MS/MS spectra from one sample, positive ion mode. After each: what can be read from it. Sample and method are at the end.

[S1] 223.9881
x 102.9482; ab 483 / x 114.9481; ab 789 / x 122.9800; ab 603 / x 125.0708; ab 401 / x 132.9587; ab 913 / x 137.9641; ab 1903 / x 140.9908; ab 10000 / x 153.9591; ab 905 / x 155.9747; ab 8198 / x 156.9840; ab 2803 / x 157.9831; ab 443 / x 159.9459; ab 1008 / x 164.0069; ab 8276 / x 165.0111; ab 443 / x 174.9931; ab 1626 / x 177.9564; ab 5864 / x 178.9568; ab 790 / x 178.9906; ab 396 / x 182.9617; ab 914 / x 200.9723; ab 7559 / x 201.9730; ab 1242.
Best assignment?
Likely inorganic or metal-containing ion. (p = 0.80). Eluted at 462 s.

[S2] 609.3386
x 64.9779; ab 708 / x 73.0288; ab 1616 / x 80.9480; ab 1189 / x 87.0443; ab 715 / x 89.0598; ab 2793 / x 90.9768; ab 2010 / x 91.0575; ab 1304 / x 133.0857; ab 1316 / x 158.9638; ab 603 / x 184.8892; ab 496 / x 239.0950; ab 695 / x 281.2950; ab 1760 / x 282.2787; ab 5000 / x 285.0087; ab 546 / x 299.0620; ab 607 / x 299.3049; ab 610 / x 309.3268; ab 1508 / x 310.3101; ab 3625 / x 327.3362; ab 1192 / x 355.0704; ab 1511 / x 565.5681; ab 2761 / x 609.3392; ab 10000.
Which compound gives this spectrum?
The ion is C34H50NaO8+. This ion alone may not settle the call. Some main peaks are unassigned, so the spectrum may be mixed. Eluted at 460 s.

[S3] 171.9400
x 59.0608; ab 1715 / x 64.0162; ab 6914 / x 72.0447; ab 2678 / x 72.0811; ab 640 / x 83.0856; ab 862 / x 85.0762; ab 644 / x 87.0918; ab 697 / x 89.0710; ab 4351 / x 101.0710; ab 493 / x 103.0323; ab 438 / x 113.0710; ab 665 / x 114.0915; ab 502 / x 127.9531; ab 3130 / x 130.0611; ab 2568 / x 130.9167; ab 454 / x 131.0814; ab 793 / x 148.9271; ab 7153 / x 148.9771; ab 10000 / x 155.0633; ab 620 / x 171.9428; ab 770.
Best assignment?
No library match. No confident formula. Eluted at 460 s.

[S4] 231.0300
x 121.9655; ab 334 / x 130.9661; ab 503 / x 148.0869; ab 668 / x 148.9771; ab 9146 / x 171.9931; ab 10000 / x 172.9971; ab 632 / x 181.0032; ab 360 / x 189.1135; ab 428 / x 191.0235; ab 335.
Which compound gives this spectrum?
Likely iron adduct ion: FeC6H13N3O3+. (p = 0.72). Eluted at 463 s.

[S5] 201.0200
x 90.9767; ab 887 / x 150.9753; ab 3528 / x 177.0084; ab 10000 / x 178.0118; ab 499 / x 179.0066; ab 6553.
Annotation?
Likely iron adduct ion: FeC7H13O3+. (p = 0.95). Eluted at 461 s.

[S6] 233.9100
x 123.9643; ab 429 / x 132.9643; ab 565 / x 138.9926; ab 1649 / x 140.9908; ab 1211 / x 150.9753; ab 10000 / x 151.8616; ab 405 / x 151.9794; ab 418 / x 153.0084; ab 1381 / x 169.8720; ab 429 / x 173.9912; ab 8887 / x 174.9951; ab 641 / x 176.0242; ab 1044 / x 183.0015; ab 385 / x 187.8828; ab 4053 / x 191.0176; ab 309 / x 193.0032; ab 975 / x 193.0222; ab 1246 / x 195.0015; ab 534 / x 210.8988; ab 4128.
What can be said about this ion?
Likely inorganic or metal-containing ion. This scan alone may not settle the call. (p = 0.78). Eluted at 462 s.

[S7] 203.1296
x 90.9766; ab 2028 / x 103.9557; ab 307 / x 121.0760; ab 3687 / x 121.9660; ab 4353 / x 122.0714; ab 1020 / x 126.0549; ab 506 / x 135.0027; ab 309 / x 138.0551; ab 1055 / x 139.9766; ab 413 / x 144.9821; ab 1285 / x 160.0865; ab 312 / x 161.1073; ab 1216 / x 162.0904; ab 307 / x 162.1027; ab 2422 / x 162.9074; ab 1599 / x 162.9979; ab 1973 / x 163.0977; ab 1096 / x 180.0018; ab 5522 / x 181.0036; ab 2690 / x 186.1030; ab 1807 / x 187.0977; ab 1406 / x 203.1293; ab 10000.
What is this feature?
Ion formula probably C11H15N4+. This scan alone may not settle the call. Eluted at 460 s.

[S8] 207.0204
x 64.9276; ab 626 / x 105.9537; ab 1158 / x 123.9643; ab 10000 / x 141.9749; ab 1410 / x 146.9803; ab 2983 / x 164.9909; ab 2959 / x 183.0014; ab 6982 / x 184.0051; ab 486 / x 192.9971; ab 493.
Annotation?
Likely inorganic or metal-containing ion. This scan alone may not settle the call. (p = 0.75). Eluted at 462 s.

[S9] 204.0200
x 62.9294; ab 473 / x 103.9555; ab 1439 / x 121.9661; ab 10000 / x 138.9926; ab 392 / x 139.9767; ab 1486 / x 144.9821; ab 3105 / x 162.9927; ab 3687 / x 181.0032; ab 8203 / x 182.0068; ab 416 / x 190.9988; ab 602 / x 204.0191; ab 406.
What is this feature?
Likely metal adduct ion. (p = 0.71). Eluted at 462 s.

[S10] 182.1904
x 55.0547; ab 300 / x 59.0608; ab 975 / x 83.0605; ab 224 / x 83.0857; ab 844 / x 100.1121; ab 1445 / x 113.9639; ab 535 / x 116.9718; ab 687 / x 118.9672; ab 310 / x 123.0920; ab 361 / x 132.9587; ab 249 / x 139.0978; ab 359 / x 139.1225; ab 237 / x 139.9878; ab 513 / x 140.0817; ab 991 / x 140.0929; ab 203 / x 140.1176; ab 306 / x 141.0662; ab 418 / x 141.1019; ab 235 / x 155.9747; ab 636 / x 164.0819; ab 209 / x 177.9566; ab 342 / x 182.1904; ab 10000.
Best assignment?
The ion is C12H24N+. Eluted at 460 s.

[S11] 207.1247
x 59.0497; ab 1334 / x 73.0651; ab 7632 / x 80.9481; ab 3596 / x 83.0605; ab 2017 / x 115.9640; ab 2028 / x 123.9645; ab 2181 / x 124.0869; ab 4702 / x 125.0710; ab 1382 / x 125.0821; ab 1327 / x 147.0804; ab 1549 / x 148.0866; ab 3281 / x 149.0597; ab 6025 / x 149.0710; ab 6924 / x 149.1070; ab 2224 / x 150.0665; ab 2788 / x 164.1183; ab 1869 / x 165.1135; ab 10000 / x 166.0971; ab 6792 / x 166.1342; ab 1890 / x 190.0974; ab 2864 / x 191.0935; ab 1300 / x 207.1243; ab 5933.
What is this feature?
Ion formula probably C10H15N4O+. This scan alone may not settle the call. (p = 0.84). Eluted at 460 s.

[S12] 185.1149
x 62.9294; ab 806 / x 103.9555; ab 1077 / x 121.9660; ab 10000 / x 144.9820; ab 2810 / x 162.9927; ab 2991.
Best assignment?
Likely inorganic or metal-containing ion. (p = 0.80). Eluted at 461 s.

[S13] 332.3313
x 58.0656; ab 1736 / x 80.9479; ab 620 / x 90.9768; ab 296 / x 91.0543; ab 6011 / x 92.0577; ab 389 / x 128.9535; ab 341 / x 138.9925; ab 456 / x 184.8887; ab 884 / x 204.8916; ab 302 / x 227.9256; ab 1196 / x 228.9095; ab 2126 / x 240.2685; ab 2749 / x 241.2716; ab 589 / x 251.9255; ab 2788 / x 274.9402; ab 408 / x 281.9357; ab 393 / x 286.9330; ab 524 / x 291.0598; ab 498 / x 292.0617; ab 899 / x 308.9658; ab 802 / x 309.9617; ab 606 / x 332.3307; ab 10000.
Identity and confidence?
Likely Benzyl-dimethyl-tetradecylammonium, CCCCCCCCCCCCCC[N+](C)(C)Cc1ccccc1 or a close isomer (C23H42N, [M]+). (p = 0.71). Eluted at 461 s.
Possible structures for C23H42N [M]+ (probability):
  Benzyl-dimethyl-tetradecylammonium, CCCCCCCCCCCCCC[N+](C)(C)Cc1ccccc1, p=0.71
  not listed, p=0.29

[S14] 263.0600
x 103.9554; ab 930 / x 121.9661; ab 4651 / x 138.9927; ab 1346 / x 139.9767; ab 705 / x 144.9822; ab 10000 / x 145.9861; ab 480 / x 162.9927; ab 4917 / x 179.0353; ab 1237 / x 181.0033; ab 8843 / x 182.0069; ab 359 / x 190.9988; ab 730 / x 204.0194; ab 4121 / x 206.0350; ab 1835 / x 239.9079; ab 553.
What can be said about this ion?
Likely iron adduct ion: FeC12H17NO2+. (p = 0.78). Eluted at 463 s.

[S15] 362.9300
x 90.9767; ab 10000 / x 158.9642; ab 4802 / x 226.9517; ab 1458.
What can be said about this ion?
Likely salt cluster ion: C2H9O10SNa6+. (p = 0.97). Eluted at 461 s.

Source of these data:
Species: Rattus norvegicus
Mass spectrometer: Q Exactive
Preparation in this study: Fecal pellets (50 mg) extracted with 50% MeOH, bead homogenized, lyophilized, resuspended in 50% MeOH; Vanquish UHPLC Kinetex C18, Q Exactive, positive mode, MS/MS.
Run details: material: feces
Project: ONR RatStudy
